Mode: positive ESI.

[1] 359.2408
359.2408 (100, precursor), 342.2150 (8, C15H28N5O4+ (loss of NH3)), 211.1562 (23, C10H19N4O+), 185.1650 (5, C10H21N2O+), 175.1191 (8, C6H15N4O2+), 169.1337 (6, C9H17N2O+), 165.9988 (4), 157.1085 (7, C6H13N4O+), 157.0772 (4, C10H9N2+), 147.0765 (22, C5H11N2O3+), 130.0502 (9, C5H8NO3+), 129.1026 (7, C6H13N2O+), 112.0869 (18, C5H10N3+), 110.0712 (5, C5H8N3+), 86.0964 (33, C5H12N+), 84.0450 (4, C4H6NO+), 81.0390 (3), 72.0813 (19, C4H10N+), 70.0656 (59, C4H8N+), 62.0609 (4, C2H8NO+), 60.0563 (4), 54.0188 (3)
Annotation: Tentatively Arg-Ala-Ile, CCC(C)C(NC(=O)C(C)NC(=O)C(N)CCCN=C(N)N)C(=O)O or a related isomer (C15H30N6O4, [M+H]+). Likely class: Polypeptides. A better scan would help confirm this. Estimated probability 0.51. Elutes at 24 s.
Ranked candidates for C15H30N6O4 [M+H]+: Arg-Ala-Ile, CCC(C)C(NC(=O)C(C)NC(=O)C(N)CCCN=C(N)N)C(=O)O (25%) | Arg-Ala-Leu, CC(C)CC(NC(=O)C(C)NC(=O)C(N)CCCN=C(N)N)C(=O)O (3%) | something else (72%)

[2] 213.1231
213.1237 (29, precursor), 172.9525 (5), 129.1023 (4, C6H13N2O+ (loss of C4H4O2)), 116.0708 (25, C5H10NO2+ (loss of C5H7NO)), 84.0811 (5, C5H10N+), 84.0446 (4, C4H6NO+), 70.0655 (100, C4H8N+)
Annotation: [M+H]+ of C10H16N2O3; probably Pro-Pro, O=C(O)C1CCCN1C(=O)C1CCCN1 or a near isomer. Likely class: Carboxylic acids and derivatives. Estimated probability 0.72. Elutes at 21 s.
Ranked candidates for C10H16N2O3 [M+H]+: Pro-Pro, O=C(O)C1CCCN1C(=O)C1CCCN1 (72%) | something else (28%)

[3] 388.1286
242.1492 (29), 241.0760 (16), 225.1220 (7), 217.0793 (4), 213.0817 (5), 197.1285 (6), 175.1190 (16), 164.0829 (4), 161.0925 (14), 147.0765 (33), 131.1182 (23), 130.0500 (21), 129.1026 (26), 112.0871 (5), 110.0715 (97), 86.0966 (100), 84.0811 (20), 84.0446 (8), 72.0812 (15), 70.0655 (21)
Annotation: Low-mass fragments fit 161.0925 C6H13N2O3+, 147.0765 C5H11N2O3+, 131.1182 C6H15N2O+, 130.0500 C5H8NO3+, 129.1026 C6H13N2O+, 112.0871 C5H10N3+, 110.0715 C5H8N3+, 86.0966 C5H12N+, 84.0811 C5H10N+, 84.0446 C4H6NO+, 72.0812 C4H10N+, 70.0655 C4H8N+. Often a marker: 110.0715 (histidine immonium), 86.0966 (leucine or isoleucine immonium), 84.0811 (lysine or pipecolate immonium); isomers are possible. No formula scored well. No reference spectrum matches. Elutes at 22 s.

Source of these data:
Sample origin: Mus musculus
MS platform: Q Exactive
Preparation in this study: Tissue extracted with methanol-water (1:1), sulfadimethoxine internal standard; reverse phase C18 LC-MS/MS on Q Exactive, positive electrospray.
Extract: methanol-water (1:1)
Method: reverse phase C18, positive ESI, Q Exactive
Material: stomach
Study: ABX 3D Mouse Plates 1-16
Keywords: 3DMouse
MassIVE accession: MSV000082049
